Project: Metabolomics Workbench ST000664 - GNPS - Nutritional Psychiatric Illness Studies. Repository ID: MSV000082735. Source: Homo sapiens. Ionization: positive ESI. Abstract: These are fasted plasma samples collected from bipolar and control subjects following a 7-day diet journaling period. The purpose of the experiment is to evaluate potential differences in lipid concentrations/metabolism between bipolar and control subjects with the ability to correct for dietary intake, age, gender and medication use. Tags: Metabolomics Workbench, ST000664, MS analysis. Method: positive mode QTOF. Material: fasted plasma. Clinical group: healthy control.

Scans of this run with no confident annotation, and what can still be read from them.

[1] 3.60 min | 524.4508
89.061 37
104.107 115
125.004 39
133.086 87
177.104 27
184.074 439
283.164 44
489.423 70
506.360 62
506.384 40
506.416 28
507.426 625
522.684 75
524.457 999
Neutral losses: NH3 to 507.426. Small ions: 133.086 C6H13O3+, 104.107 C5H14NO+.

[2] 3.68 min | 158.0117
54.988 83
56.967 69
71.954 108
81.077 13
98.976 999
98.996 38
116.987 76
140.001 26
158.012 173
Likely inorganic or metal-containing ion. Estimated probability 0.80.

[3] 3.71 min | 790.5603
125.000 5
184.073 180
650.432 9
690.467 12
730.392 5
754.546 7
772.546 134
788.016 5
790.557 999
Tentative composition C42H81NO10P+. Likely class: Glycerophospholipids. Estimated probability 0.90.
Peaks:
184.073: C5H15NO4P+
690.467: C36H69NO9P+
772.546: C42H79NO9P+ (loss of H2O)
790.557: C42H81NO10P+ (precursor)

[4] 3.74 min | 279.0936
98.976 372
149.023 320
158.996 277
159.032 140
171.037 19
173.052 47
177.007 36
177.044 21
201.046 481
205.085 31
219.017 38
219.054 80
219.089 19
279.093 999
Triphenylphosphine oxide, O=P(c1ccccc1)(c1ccccc1)c1ccccc1 or a close isomer (C18H15OP, [M+H]+).

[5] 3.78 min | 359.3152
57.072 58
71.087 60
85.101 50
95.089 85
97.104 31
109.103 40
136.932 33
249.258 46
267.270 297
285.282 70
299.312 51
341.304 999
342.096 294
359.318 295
A weak lead: MG 18:0, C21H42O4, [M+H]+. This scan alone may not settle the call. Estimated probability 0.60.
Peaks:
85.101: C6H13+
249.258: C18H33+
341.304: C21H41O3+ (loss of H2O)
359.318: C21H43O4+ (precursor)

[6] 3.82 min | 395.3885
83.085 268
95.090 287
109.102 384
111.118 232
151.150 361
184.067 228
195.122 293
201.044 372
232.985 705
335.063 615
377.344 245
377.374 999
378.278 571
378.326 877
Tentative composition C26H51O2+. This scan alone may not settle the call.

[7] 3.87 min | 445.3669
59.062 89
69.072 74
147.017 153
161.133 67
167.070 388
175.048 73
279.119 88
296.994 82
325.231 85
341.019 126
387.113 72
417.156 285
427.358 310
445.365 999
Ion formula C29H49O3+; adduct and structure open.

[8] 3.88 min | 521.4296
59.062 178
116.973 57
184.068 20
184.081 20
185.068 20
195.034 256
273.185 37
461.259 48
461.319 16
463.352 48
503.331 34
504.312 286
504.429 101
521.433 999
Tentative composition C31H57N2O4+. This ion alone may not settle the call.

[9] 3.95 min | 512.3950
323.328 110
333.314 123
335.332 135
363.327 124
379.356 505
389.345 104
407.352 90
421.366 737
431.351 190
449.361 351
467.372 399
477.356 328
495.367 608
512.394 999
Ion C29H54NO6+, likely [M+NH4]+ of C29H50O6; structure open. Estimated probability 0.88.
Peaks:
333.314: C23H41O+
335.332: C23H43O+
363.327: C24H43O2+
379.356: C25H47O2+
407.352: C26H47O3+
421.366: C27H49O3+ (loss of C2H5NO3)
431.351: C28H47O3+ (loss of CH7NO3)
449.361: C28H49O4+ (loss of CH5NO2)
467.372: C28H51O5+ (loss of CH3NO)
477.356: C29H49O5+ (loss of H2O + NH3)
495.367: C29H51O6+ (loss of NH3)
512.394: C29H54NO6+ (precursor)

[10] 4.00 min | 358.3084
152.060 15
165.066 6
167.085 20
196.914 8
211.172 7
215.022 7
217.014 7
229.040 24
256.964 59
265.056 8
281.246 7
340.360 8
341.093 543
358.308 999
Tentative composition C22H41NNaO+. This ion alone may not settle the call.

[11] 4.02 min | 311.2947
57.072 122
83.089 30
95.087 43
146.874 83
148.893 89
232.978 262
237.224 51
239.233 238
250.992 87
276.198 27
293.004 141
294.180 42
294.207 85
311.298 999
Not annotated.

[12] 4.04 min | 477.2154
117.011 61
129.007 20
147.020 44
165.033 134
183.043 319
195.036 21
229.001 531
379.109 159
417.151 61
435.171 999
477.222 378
Tentative composition C22H39O7P2+. Likely class: Benzene and substituted derivatives. Estimated probability 0.74.
Peaks:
147.020: C5H8O3P+
435.171: C19H33O7P2+ (loss of C3H6)
477.222: C22H39O7P2+ (precursor)

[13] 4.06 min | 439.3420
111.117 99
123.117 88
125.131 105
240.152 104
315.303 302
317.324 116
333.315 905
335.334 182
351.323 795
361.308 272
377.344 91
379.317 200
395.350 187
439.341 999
Tentative composition C26H47O5+. This scan alone may not settle the call.

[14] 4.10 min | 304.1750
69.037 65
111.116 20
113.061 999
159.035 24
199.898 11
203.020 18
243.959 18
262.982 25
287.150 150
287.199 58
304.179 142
[M+NH4]+ of C14H22O6, probably C=C(C)C(=O)OCCOCCOCCOC(=O)C(=C)C. Likely class: Carboxylic acids and derivatives. Estimated probability 0.79.
Peaks:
113.061: C6H9O2+ (piece *CCOC(=O)C(=C)C)
287.150: C14H23O6+ (loss of NH3)
304.179: C14H26NO6+ (precursor)
Structure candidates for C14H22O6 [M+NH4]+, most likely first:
79% C=C(C)C(=O)OCCOCCOCCOC(=O)C(=C)C
21% other

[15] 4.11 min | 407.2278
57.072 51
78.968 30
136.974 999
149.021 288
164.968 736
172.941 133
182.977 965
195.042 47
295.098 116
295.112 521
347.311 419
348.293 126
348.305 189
Ion formula C20H39O4S2+; adduct and structure open. This scan alone may not settle the call.

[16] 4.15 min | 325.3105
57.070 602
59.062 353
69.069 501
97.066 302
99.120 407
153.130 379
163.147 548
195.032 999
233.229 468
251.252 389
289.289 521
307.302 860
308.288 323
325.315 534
Neutral losses: H2O to 307.302. Small ions: 69.069 C5H9+, 57.070 C4H9+.

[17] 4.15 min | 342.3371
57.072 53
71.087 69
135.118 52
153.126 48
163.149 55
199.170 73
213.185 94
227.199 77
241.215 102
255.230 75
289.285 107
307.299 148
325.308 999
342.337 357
Ion formula C21H44NO2+; adduct and structure open. This scan alone may not settle the call.

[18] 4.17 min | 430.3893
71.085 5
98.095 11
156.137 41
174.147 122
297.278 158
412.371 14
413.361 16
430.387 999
Tentative composition C25H52NO4+. This scan alone may not settle the call. Estimated probability 0.76.
Peaks:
297.278: C19H37O2+
413.361: C25H49O4+ (loss of NH3)
430.387: C25H52NO4+ (precursor)

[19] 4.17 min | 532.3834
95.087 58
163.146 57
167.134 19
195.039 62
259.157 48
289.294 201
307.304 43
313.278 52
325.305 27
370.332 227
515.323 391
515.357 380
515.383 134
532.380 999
Neutral losses: NH3 to 515.357, C6H10O5 to 370.332.

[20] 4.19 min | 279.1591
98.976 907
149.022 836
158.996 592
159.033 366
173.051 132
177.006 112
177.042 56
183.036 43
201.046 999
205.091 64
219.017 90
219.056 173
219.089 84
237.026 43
Tentative composition C16H23O4+. Possibly formed in the source.

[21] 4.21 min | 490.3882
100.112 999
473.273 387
Ion C30H52NO4+, likely [M+H]+ of C30H51NO4; structure open. Likely class: Steroids and steroid derivatives. This scan alone may not settle the call. Estimated probability 0.74.
Peaks:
100.112: C6H14N+

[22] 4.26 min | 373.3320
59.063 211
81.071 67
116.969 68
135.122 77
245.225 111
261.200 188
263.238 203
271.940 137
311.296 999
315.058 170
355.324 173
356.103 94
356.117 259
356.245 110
Ion formula C22H45O4+; adduct and structure open. This scan alone may not settle the call.

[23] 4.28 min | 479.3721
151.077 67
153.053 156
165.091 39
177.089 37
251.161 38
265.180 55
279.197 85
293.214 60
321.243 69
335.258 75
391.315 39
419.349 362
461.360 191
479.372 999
Tentative composition C29H51O5+. This scan alone may not settle the call.

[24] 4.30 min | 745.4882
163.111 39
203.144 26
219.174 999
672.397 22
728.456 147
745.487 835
Tentatively CC(C)(C)c1cc(Cn2c(=O)n(Cc3cc(C(C)(C)C)c(O)c(C(C)(C)C)c3)c(=O)n(Cc3cc(C(C)(C)C)c(O)c(C(C)(C)C)c3)c2=O)ccc1O (C44H61N3O6, [M+NH4]+). Likely class: Benzene and substituted derivatives. Estimated probability 0.67.
Peaks:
219.174: C15H23O+
745.487: C44H65N4O6+ (precursor)
Structure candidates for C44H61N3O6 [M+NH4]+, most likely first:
67% CC(C)(C)c1cc(Cn2c(=O)n(Cc3cc(C(C)(C)C)c(O)c(C(C)(C)C)c3)c(=O)n(Cc3cc(C(C)(C)C)c(O)c(C(C)(C)C)c3)c2=O)ccc1O
33% other

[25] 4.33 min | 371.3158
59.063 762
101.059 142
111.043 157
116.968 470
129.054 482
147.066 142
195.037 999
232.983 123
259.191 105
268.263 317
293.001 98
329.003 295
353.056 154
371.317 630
Tentative composition C22H43O4+. This scan alone may not settle the call.

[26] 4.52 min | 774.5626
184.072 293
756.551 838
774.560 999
Likely the lipid PC 34:2;O (C42H80NO9P, [M+H]+). Estimated probability 0.75.
Peaks:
184.072: C5H15NO4P+
756.551: C42H79NO8P+ (loss of H2O)
774.560: C42H81NO9P+ (precursor)

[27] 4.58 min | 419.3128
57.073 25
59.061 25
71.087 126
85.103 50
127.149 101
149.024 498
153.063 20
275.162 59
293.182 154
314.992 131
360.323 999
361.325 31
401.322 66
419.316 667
Tentative composition C26H43O4+. This scan alone may not settle the call.

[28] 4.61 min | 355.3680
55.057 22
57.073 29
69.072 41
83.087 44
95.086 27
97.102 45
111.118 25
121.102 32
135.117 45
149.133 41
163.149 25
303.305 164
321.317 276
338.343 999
Tentative composition C22H47N2O+. Estimated probability 0.81.
Peaks:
97.102: C7H13+
135.117: C10H15+
149.133: C11H17+
338.343: C22H44NO+ (loss of NH3)

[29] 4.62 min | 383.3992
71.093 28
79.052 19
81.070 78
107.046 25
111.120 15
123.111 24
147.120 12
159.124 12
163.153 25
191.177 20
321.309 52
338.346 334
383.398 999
Ion formula C24H51N2O+; adduct and structure open. This scan alone may not settle the call.
